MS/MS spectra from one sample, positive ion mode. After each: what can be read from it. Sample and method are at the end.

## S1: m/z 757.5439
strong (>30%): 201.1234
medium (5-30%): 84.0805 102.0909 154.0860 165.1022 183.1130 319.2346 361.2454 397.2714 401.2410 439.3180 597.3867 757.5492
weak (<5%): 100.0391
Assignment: Best ion formula, uncertain: C38H73N6O9+. Estimated probability 0.58. Retention time: 446 s.
Peak formulas, by exact mass: 84.0805 C5H10N+ | 102.0909 C5H12NO+ | 154.0860 C8H12NO2+ | 165.1022 C9H13N2O+ | 183.1130 C9H15N2O2+ | 201.1234 C9H17N2O3+ | 319.2346 C14H31N4O4+ | 361.2454 C16H33N4O5+ | 439.3180 C24H43N2O5+ | 597.3867 C30H53N4O8+ | 757.5492 C38H73N6O9+ precursor

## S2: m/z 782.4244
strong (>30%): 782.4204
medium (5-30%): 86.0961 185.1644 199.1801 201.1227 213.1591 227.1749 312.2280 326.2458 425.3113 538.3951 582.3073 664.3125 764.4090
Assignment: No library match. Formula: undetermined. Fragments with one fitting formula: 86.0961 C5H12N+. Retention time: 425 s.

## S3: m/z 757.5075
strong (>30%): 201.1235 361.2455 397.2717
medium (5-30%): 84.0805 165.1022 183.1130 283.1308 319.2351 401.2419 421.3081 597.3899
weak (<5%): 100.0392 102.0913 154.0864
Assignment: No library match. Formula: undetermined. Fragments with one fitting formula: 165.1022 C9H13N2O+, 84.0805 C5H10N+. Retention time: 430 s.

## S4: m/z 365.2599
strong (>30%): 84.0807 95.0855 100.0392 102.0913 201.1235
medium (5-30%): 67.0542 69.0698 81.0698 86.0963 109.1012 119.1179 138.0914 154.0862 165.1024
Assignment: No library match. Formula: undetermined. Fragments with one fitting formula: 165.1024 C9H13N2O+, 154.0862 C8H12NO2+, 138.0914 C8H12NO+, 119.1179 C5H15N2O+, 109.1012 C8H13+, 102.0913 C5H12NO+, 100.0392 C4H6NO2+, 95.0855 C7H11+, 86.0963 C5H12N+, 84.0807 C5H10N+, 81.0698 C6H9+, 69.0698 C5H9+, 67.0542 C5H7+. Retention time: 416 s.

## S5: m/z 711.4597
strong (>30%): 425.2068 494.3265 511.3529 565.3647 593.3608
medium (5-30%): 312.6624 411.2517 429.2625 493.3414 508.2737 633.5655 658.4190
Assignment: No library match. Candidate ion formulas, none certain: C41H63N2O8+ (86% of fragment height). Retention time: 442 s.

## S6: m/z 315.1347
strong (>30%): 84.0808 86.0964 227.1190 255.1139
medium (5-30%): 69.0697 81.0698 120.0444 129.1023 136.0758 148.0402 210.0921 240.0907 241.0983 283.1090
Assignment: C17H19N2O4+; most likely C17H18N2O4 as [M+H]+. No structure assigned. Estimated probability 0.85. Retention time: 409 s.
Structure candidates for C17H18N2O4 [M+H]+, most likely first: DMCM, CCc1c(C(=O)OC)ncc2[nH]c3cc(OC)c(OC)cc3c12 0.34 | none of these 0.66
Peak formulas, by exact mass: 69.0697 C5H9+ | 81.0698 C6H9+ | 84.0808 C5H10N+ | 86.0964 C5H12N+ | 120.0444 C7H6NO+ | 129.1023 C6H13N2O+ | 136.0758 C8H10NO+ | 148.0402 C8H6NO2+ | 210.0921 C14H12NO+ | 241.0983 C14H13N2O2+ (loss of C3H6O2) | 255.1139 C15H15N2O2+ (loss of C2H4O2) | 283.1090 C16H15N2O3+ (loss of CH4O)

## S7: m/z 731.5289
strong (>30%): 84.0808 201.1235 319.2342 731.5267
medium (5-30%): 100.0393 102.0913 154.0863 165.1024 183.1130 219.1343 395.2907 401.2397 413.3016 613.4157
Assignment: Best ion formula, uncertain: C36H71N6O9+. Estimated probability 0.52. Retention time: 430 s.
Peak formulas, by exact mass: 84.0808 C5H10N+ | 100.0393 C4H6NO2+ | 102.0913 C5H12NO+ | 154.0863 C8H12NO2+ | 165.1024 C9H13N2O+ | 183.1130 C9H15N2O2+ | 201.1235 C9H17N2O3+ | 219.1343 C9H19N2O4+ | 319.2342 C14H31N4O4+ | 401.2397 C18H33N4O6+ | 413.3016 C22H41N2O5+ | 613.4157 C31H57N4O8+ | 731.5267 C36H71N6O9+ precursor

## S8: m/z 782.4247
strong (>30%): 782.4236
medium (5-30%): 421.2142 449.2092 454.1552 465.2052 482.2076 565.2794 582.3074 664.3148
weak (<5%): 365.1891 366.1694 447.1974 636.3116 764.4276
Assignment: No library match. Formula: undetermined. Retention time: 408 s.

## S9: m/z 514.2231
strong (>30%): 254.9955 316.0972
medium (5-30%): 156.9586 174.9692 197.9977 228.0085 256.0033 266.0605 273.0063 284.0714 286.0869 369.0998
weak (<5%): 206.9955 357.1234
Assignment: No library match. Candidate ion formulas, none certain: C23H36N3O8S+ (100% of fragment height). Retention time: 400 s.

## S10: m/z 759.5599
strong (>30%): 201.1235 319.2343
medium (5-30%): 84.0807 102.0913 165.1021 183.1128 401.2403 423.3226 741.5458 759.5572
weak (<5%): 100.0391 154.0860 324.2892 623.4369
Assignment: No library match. Candidate ion formulas, none certain: C38H75N6O9+ (100% of fragment height). If right, neutral C38H74N6O9, [M+H]+. Under C38H75N6O9+: fragment formulas: 741.5458 C38H73N6O8+, 423.3226 C24H43N2O4+, 401.2403 C18H33N4O6+, 324.2892 C20H38NO2+, 319.2343 C14H31N4O4+, 201.1235 C9H17N2O3+, 183.1128 C9H15N2O2+, 165.1021 C9H13N2O+, 102.0913 C5H12NO+, 84.0807 C5H10N+. Retention time: 433 s.

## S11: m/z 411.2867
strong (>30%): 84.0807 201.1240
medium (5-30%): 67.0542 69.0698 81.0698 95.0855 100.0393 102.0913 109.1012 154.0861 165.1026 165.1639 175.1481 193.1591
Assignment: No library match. Candidate ion formulas, none certain: C22H39N2O5+ (89% of fragment height). Fragments with one fitting formula: 165.1639 C12H21+, 165.1026 C9H13N2O+, 154.0861 C8H12NO2+, 109.1012 C8H13+, 102.0913 C5H12NO+, 100.0393 C4H6NO2+, 95.0855 C7H11+, 84.0807 C5H10N+, 81.0698 C6H9+, 69.0698 C5H9+, 67.0542 C5H7+. Retention time: 426 s.

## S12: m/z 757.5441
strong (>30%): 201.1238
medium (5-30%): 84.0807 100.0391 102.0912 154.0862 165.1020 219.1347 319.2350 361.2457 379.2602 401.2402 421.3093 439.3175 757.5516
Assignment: Best ion formula, uncertain: C38H73N6O9+. Estimated probability 0.58. Retention time: 437 s.
Peak formulas, by exact mass: 84.0807 C5H10N+ | 100.0391 C4H6NO2+ | 102.0912 C5H12NO+ | 154.0862 C8H12NO2+ | 165.1020 C9H13N2O+ | 201.1238 C9H17N2O3+ | 319.2350 C14H31N4O4+ | 361.2457 C16H33N4O5+ | 401.2402 C18H33N4O6+ | 439.3175 C24H43N2O5+ | 757.5516 C38H73N6O9+ precursor

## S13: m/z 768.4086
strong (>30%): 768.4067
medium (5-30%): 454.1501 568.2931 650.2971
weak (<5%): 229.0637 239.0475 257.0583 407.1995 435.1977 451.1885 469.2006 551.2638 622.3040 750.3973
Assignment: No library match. Formula: undetermined. Mass differences fit H2O to 750.3973. Retention time: 412 s.

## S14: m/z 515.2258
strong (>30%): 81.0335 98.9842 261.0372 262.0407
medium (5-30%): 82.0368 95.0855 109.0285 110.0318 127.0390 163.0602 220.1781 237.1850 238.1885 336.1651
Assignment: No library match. Formula: undetermined. Fragments with one fitting formula: 127.0390 C6H7O3+, 109.0285 C6H5O2+, 95.0855 C7H11+, 81.0335 C5H5O+. Retention time: 406 s.

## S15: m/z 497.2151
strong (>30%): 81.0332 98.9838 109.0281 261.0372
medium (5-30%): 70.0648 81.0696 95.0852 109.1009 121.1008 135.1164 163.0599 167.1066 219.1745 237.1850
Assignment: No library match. Formula: undetermined. Fragments with one fitting formula: 135.1164 C10H15+, 121.1008 C9H13+, 109.1009 C8H13+, 95.0852 C7H11+, 81.0696 C6H9+, 70.0648 C4H8N+. Retention time: 407 s.

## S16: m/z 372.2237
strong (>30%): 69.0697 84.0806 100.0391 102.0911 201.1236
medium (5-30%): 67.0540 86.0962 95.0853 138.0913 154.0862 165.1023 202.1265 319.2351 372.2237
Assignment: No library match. Formula: undetermined. Fragments with one fitting formula: 165.1023 C9H13N2O+, 154.0862 C8H12NO2+, 138.0913 C8H12NO+, 102.0911 C5H12NO+, 100.0391 C4H6NO2+, 95.0853 C7H11+, 86.0962 C5H12N+, 84.0806 C5H10N+, 69.0697 C5H9+, 67.0540 C5H7+. Retention time: 432 s.

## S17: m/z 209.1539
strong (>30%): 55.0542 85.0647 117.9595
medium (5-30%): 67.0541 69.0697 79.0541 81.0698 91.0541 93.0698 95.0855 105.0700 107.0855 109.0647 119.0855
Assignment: C13H21O2+; most likely C13H20O2 as [M+H]+. No structure assigned. Estimated probability 0.72. Retention time: 435 s.
Peak formulas, by exact mass: 55.0542 C4H7+ | 67.0541 C5H7+ | 69.0697 C5H9+ | 79.0541 C6H7+ | 81.0698 C6H9+ | 85.0647 C5H9O+ | 91.0541 C7H7+ | 93.0698 C7H9+ | 95.0855 C7H11+ | 105.0700 C8H9+ | 107.0855 C8H11+ | 109.0647 C7H9O+ | 119.0855 C9H11+ (loss of C4H10O2)

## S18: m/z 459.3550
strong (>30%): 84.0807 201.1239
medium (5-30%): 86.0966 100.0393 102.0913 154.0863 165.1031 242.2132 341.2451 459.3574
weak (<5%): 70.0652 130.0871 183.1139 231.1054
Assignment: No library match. Candidate ion formulas, none certain: C23H47N4O5+ (71% of fragment height). Fragments with one fitting formula: 154.0863 C8H12NO2+, 102.0913 C5H12NO+, 100.0393 C4H6NO2+, 86.0966 C5H12N+, 84.0807 C5H10N+. Retention time: 406 s.

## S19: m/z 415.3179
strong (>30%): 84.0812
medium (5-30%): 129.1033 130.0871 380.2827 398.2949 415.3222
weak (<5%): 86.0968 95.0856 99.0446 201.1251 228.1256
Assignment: C22H43N2O5+; most likely C22H42N2O5 as [M+H]+. No structure assigned. Class: Carboxylic acids and derivatives. Estimated probability 0.89. Retention time: 412 s.
Peak formulas, by exact mass: 84.0812 C5H10N+ | 129.1033 C6H13N2O+ | 130.0871 C6H12NO2+

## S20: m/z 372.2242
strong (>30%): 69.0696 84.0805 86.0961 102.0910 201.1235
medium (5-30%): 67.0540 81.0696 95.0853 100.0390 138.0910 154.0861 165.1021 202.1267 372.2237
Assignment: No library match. Candidate ion formulas, none certain: C16H30N5O5+ (97% of fragment height). Fragments with one fitting formula: 165.1021 C9H13N2O+, 154.0861 C8H12NO2+, 100.0390 C4H6NO2+, 95.0853 C7H11+, 86.0961 C5H12N+, 84.0805 C5H10N+, 81.0696 C6H9+, 69.0696 C5H9+, 67.0540 C5H7+. Retention time: 438 s.

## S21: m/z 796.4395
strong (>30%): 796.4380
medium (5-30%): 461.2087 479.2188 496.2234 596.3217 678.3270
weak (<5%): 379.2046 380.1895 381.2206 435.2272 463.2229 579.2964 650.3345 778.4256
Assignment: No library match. Formula: undetermined. Mass differences fit H2O to 778.4256. Retention time: 442 s.

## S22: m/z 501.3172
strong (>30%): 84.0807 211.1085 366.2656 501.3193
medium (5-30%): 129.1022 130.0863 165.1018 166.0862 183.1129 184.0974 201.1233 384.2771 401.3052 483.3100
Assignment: Best ion formula, uncertain: C25H45N2O8+. Estimated probability 0.51. Retention time: 436 s.
Peak formulas, by exact mass: 84.0807 C5H10N+ | 129.1022 C6H13N2O+ | 130.0863 C6H12NO2+ | 165.1018 C9H13N2O+ | 166.0862 C9H12NO2+ | 183.1129 C9H15N2O2+ | 184.0974 C9H14NO3+ | 201.1233 C9H17N2O3+ | 211.1085 C10H15N2O3+ | 366.2656 C21H36NO4+ | 384.2771 C24H36N2O2+• | 501.3193 C25H45N2O8+ precursor

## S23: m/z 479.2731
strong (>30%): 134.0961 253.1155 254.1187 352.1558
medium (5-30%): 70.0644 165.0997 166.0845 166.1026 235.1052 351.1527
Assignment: Best ion formula, uncertain: C23H40N2NaO7+. Class: Carboxylic acids and derivatives. Another ion of the same compound would help confirm this. Estimated probability 0.79. Retention time: 442 s.
Peak formulas, by exact mass: 70.0644 C4H8N+ | 134.0961 C9H12N+ | 165.0997 C7H14N2NaO+ | 166.0845 C7H13NNaO2+ | 235.1052 C10H16N2NaO3+ | 253.1155 C10H18N2NaO4+ | 254.1187 C16H16NO2+ | 351.1527 C15H24N2NaO6+

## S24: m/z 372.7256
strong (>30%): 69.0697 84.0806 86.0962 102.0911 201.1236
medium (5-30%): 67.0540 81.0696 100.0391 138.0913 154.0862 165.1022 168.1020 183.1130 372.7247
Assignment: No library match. Formula: undetermined. Fragments with one fitting formula: 165.1022 C9H13N2O+, 154.0862 C8H12NO2+, 138.0913 C8H12NO+, 102.0911 C5H12NO+, 100.0391 C4H6NO2+, 86.0962 C5H12N+, 84.0806 C5H10N+, 81.0696 C6H9+, 69.0697 C5H9+, 67.0540 C5H7+. Retention time: 433 s.

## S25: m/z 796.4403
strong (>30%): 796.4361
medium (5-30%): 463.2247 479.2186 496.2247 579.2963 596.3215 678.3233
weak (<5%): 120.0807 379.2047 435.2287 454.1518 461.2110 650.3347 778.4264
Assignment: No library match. Formula: undetermined. Mass differences fit H2O to 778.4264. Fragments with one fitting formula: 120.0807 C8H10N+. Retention time: 427 s.

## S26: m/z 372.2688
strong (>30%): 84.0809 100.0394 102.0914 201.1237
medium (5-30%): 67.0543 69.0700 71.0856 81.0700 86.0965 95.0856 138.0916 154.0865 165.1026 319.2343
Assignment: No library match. Formula: undetermined. Fragments with one fitting formula: 165.1026 C9H13N2O+, 154.0865 C8H12NO2+, 138.0916 C8H12NO+, 102.0914 C5H12NO+, 100.0394 C4H6NO2+, 95.0856 C7H11+, 86.0965 C5H12N+, 84.0809 C5H10N+, 81.0700 C6H9+, 71.0856 C5H11+, 69.0700 C5H9+, 67.0543 C5H7+. Retention time: 441 s.

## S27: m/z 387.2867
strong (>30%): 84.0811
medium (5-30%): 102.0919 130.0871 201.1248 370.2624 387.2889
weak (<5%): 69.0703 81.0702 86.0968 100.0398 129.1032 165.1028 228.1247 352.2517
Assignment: C20H39N2O5+; most likely C20H38N2O5 as [M+H]+. No structure assigned. Class: Carboxylic acids and derivatives. Estimated probability 0.79. Retention time: 406 s.
Peak formulas, by exact mass: 84.0811 C5H10N+ | 100.0398 C4H6NO2+ | 102.0919 C5H12NO+ | 130.0871 C6H12NO2+ | 387.2889 C20H39N2O5+ precursor

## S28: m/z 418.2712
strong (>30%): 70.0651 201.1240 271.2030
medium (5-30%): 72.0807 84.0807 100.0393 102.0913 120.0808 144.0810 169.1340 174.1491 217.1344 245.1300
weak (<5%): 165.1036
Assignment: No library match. Formula: undetermined. Fragments with one fitting formula: 174.1491 C9H20NO2+, 169.1340 C9H17N2O+, 144.0810 C10H10N+, 120.0808 C8H10N+, 102.0913 C5H12NO+, 100.0393 C4H6NO2+, 84.0807 C5H10N+, 72.0807 C4H10N+, 70.0651 C4H8N+. Retention time: 414 s.

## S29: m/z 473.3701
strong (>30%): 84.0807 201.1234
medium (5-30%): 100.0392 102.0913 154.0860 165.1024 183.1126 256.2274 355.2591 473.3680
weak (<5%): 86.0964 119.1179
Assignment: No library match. Candidate ion formulas, none certain: C24H49N4O5+ (98% of fragment height). If right, neutral C24H48N4O5, [M+H]+. Under C24H49N4O5+: peaks explained: 355.2591 C19H35N2O4+, 256.2274 C15H30NO2+, 201.1234 C9H17N2O3+, 183.1126 C9H15N2O2+, 165.1024 C9H13N2O+, 154.0860 C8H12NO2+, 102.0913 C5H12NO+, 100.0392 C4H6NO2+, 84.0807 C5H10N+. Retention time: 437 s.

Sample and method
Source: Streptomyces coelicolor
Acquired on: Orbitrap ID-X
Study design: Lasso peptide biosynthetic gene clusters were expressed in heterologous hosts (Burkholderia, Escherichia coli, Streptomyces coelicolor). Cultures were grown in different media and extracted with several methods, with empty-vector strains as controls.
Extract: butanol
Method: Orbitrap ID-X LC-MS/MS
Dataset: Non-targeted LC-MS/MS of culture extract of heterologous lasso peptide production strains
